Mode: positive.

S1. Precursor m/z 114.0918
96.0845; 14 | 97.0643; 16 [C6H9O+ loss of NH3] | 114.0918; 100 [precursor]
Annotation?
The ion is C6H12NO+. This scan alone may not settle the call. Estimated probability 0.95. Observed at 4.5 min.

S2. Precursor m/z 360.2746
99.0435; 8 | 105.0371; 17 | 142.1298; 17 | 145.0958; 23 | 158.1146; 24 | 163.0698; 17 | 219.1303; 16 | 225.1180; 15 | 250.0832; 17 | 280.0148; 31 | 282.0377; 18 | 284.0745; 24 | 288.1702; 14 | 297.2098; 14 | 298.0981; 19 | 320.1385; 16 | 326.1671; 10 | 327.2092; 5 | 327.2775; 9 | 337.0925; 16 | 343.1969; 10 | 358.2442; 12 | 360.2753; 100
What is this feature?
Best ion formula, uncertain: C19H38NO5+. This scan alone may not settle the call. Some main peaks are unassigned, so the spectrum may be mixed. Observed at 4.5 min.

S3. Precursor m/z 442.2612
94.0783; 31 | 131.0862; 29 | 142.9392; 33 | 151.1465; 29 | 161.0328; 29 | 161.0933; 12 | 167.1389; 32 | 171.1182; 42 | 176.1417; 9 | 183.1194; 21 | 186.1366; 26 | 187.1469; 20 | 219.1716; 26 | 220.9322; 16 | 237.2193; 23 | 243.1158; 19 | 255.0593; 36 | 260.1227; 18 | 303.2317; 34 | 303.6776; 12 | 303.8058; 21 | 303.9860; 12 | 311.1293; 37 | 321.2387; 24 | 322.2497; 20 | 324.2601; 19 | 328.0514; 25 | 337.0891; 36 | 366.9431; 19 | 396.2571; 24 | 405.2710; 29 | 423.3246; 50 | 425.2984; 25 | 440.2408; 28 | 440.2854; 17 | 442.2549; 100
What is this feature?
Losses from the precursor: CH2O2 to 396.2571. Small ions: 131.0862 C10H11+. Observed at 4.7 min.

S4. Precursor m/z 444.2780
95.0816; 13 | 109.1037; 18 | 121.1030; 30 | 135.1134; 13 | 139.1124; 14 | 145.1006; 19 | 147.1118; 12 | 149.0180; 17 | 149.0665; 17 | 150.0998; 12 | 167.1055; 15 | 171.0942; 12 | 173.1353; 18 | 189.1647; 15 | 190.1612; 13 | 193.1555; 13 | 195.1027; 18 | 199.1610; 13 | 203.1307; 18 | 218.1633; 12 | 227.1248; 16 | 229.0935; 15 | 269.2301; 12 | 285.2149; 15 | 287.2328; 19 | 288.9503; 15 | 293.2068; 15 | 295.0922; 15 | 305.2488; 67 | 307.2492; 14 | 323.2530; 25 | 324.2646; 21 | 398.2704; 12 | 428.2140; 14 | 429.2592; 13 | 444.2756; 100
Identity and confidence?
Losses from the precursor: CH2O2 to 398.2704. Small ions: 147.1118 C6H15N2O2+. Observed at 4.7 min.

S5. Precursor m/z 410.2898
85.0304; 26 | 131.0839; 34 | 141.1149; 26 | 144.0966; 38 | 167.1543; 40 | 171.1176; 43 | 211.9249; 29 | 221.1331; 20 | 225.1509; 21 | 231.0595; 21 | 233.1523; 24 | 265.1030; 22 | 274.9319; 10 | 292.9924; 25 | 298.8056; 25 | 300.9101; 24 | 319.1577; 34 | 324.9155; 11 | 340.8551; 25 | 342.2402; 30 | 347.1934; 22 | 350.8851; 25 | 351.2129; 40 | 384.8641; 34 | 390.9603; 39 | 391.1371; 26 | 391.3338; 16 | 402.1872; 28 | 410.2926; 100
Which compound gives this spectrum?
Best ion formula, uncertain: C23H40NO5+. Some main peaks are unassigned, so the spectrum may be mixed. Observed at 4.7 min.

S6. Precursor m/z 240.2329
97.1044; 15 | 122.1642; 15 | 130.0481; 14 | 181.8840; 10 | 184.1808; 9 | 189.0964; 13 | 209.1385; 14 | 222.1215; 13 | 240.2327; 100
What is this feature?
Best ion formula, uncertain: C15H30NO+. Possibly formed in the source. Observed at 4.8 min.

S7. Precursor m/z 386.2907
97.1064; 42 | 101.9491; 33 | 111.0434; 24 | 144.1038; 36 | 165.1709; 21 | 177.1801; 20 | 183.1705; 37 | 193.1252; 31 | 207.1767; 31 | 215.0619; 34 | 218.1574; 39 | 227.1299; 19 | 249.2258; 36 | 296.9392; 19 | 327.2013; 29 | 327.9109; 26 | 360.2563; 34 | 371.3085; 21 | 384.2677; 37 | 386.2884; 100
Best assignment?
Best ion formula, uncertain: C21H40NO5+. This scan alone may not settle the call. Some main peaks are unassigned, so the spectrum may be mixed. Observed at 4.8 min.

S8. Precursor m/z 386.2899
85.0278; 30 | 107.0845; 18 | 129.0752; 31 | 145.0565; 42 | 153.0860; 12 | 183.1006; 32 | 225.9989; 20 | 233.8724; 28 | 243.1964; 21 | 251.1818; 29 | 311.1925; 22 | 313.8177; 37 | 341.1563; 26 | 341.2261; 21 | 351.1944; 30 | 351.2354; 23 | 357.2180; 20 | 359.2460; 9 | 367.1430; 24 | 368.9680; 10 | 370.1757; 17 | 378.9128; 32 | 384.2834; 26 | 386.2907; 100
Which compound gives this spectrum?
Best ion formula, uncertain: C21H40NO5+. This scan alone may not settle the call. Some main peaks are unassigned, so the spectrum may be mixed. Observed at 4.8 min.

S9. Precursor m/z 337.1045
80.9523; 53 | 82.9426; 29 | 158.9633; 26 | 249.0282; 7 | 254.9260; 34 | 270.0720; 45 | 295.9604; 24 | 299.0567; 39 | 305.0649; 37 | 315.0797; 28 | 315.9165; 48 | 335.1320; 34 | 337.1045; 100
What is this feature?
Best ion formula, uncertain: C18H18NaO5+. This ion alone may not settle the call. Some main peaks are unassigned, so the spectrum may be mixed. Observed at 4.8 min.

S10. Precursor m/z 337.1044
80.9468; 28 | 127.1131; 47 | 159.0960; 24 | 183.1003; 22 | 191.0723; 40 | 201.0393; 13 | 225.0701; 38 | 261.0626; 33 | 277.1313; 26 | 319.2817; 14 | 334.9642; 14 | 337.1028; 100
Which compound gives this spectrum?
Best ion formula, uncertain: C18H18NaO5+. This ion alone may not settle the call. Observed at 4.9 min.

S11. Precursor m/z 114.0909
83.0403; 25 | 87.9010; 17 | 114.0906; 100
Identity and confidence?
Best ion formula, uncertain: C6H12NO+. This scan alone may not settle the call. Observed at 4.9 min.

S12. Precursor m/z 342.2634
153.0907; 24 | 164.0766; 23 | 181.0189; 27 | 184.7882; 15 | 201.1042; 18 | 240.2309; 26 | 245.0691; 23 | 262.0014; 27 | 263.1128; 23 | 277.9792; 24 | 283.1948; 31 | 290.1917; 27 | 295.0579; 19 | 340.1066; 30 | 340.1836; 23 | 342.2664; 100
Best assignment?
Best ion formula, uncertain: C19H36NO4+. This scan alone may not settle the call. Some main peaks are unassigned, so the spectrum may be mixed. Observed at 4.9 min.

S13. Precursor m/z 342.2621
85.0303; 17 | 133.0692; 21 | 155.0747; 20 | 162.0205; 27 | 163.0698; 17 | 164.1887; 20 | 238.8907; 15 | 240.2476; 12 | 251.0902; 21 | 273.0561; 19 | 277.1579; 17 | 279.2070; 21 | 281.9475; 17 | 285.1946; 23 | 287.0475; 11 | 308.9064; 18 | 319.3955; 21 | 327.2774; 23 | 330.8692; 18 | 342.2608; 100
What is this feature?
Best ion formula, uncertain: C19H36NO4+. This scan alone may not settle the call. Some main peaks are unassigned, so the spectrum may be mixed. Observed at 5.0 min.

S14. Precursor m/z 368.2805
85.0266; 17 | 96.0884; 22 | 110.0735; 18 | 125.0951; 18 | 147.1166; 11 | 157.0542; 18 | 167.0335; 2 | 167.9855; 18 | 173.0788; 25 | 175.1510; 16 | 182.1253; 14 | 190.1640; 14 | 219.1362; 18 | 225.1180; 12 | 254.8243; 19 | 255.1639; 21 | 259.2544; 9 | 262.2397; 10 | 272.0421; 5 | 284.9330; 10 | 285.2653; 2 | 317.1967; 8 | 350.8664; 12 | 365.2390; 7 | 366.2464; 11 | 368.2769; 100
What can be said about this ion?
Best ion formula, uncertain: C21H38NO4+. Some main peaks are unassigned, so the spectrum may be mixed. Observed at 5.1 min.

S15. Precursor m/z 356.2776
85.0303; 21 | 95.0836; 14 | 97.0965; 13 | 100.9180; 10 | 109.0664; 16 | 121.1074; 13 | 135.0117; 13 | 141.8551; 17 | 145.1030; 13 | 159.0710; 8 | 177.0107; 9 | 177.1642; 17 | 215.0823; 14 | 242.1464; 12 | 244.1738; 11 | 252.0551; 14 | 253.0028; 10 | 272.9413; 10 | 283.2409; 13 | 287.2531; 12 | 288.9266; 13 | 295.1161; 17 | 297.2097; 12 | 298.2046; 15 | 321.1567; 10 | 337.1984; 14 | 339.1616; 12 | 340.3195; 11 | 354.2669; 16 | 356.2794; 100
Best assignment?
Best ion formula, uncertain: C20H38NO4+. This scan alone may not settle the call. Some main peaks are unassigned, so the spectrum may be mixed. Observed at 5.1 min.

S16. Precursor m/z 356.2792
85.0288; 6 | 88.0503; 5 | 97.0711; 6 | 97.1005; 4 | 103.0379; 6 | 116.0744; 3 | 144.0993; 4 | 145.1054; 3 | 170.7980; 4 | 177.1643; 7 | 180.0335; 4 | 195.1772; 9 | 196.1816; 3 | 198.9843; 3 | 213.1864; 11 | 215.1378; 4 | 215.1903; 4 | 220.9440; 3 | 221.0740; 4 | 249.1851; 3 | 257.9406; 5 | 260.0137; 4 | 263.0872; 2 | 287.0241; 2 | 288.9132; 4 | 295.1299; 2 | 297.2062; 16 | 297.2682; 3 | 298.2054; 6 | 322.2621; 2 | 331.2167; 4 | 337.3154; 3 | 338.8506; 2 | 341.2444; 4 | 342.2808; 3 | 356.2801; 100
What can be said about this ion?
A weak lead: CAR 13:1, C20H37NO4, [M+H]+. Observed at 5.1 min.

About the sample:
Species: Homo sapiens
MS platform: maXis
Time: week 1.5
Clinical group: healthy
Material: skin swab, Armpit
Treatment: no beauty products
Method: C18 positive ESI, maXis Q-TOF
Dataset: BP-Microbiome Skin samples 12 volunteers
